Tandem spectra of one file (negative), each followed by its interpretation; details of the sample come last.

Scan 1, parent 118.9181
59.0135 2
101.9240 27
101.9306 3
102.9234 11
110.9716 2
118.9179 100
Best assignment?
Likely inorganic or metal-containing ion. The spectrum may be mixed. Eluted at 400 s. CE 40.

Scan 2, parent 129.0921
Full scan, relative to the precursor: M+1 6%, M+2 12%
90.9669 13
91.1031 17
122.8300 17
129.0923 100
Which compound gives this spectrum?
Ion formula C7H13O2-; adduct and structure open. Eluted at 400 s. CE 40.

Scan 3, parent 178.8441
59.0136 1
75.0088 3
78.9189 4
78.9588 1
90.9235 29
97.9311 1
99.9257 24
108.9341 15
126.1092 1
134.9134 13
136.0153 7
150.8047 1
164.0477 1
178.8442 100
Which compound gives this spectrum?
Likely inorganic or metal-containing ion. The spectrum may be mixed. Eluted at 401 s. CE 40.

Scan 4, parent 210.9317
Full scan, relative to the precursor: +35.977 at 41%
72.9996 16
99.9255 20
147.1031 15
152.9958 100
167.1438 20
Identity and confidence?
Unknown. Eluted at 401 s. CE 40.

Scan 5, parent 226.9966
57.0343 14 C3H5O-
59.0134 14 C2H3O2-
71.0137 22 C3H3O2-
99.0087 78 C4H3O3-
99.9256 31
100.9334 27
111.0086 39 C5H3O3-
112.9880 100 C4HO4-
115.9206 38
116.9286 87
129.0190 18 C5H5O4- loss of CH3ClO3
141.0904 16
173.0089 27 C6H5O6- loss of H3ClO
190.8487 19
212.2336 13
Annotation?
C6H8ClO7-; most likely C6H9ClO7 as [M-H]-. No structure assigned. This scan alone may not settle the call. The spectrum may be mixed. Eluted at 401 s. CE 40.
Ranked candidates: O=C1OC(C(O)CO)C2(O)OC12O as [M+Cl]- 6% | 5-[(1S)-1,2-dihydroxyethyl]-4-hydroperoxyoxolane-2,3-dione, O=C1OC(C(O)CO)C(OO)C1=O as [M+Cl]- 5% | 5-[(1S)-1,2-dihydroxyethyl]-3,3-dihydroxyoxolane-2,4-dione, O=C1OC(C(O)CO)C(=O)C1(O)O as [M+Cl]- 5% | O=C(O)C(O)C(O)C(Cl)C(O)C(=O)O as [M-H]- (in silico) 3% | not listed 81%

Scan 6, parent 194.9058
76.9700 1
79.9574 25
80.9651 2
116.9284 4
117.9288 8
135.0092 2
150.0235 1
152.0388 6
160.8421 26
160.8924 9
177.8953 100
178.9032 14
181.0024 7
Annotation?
Likely inorganic or metal-containing ion. Eluted at 401 s. CE 40.

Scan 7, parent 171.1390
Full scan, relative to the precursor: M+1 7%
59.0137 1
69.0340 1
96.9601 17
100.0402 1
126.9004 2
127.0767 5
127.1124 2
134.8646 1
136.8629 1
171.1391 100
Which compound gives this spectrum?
C10H19O2-; most likely C10H20O2 as [M-H]-. No structure assigned. Eluted at 401 s. CE 40.

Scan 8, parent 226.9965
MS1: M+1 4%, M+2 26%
57.0342 12 C3H5O-
71.0139 23 C3H3O2-
73.0293 7 C3H5O2-
77.0247 6 C2H5O3-
80.9650 5
83.0138 12 C4H3O2-
85.0291 13 C4H5O2-
90.9232 7
93.0344 12
99.0087 88 C4H3O3-
99.9254 7
111.0088 35 C5H3O3-
112.9880 100 C4HO4-
116.9285 26
117.1186 5
121.0297 13
129.0194 17 C5H5O4- loss of CH3ClO3
142.9982 13 C5H3O5- loss of CH5ClO2
173.0093 38 C6H5O6- loss of H3ClO
182.8546 19
183.1397 6
190.8492 38
208.8594 10
209.8227 18
211.0413 8
226.9971 16 precursor
Identity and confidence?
C6H8ClO7-; most likely C6H9ClO7 as [M-H]-. No structure assigned. Eluted at 401 s. CE 40.
Ranked candidates: O=C1OC(C(O)CO)C2(O)OC12O as [M+Cl]- 8% | 5-[(1S)-1,2-dihydroxyethyl]-4-hydroperoxyoxolane-2,3-dione, O=C1OC(C(O)CO)C(OO)C1=O as [M+Cl]- 7% | 5-[(1S)-1,2-dihydroxyethyl]-3,3-dihydroxyoxolane-2,4-dione, O=C1OC(C(O)CO)C(=O)C1(O)O as [M+Cl]- 6% | O=C(O)C(O)C(O)C(Cl)C(O)C(=O)O as [M-H]- (in silico) 4% | not listed 75%

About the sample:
MS platform: Thermo Q Exactive HF-X Orbitrap
Study design: Mice were infected intraperitoneally with Escherichia coli and serum was collected 48 hours later to study changes in microbial metabolites. Infected mice are compared with uninfected controls by non-targeted metabolomics.
Method: negative ion data-dependent MS/MS
Run type: pooled QC
Sample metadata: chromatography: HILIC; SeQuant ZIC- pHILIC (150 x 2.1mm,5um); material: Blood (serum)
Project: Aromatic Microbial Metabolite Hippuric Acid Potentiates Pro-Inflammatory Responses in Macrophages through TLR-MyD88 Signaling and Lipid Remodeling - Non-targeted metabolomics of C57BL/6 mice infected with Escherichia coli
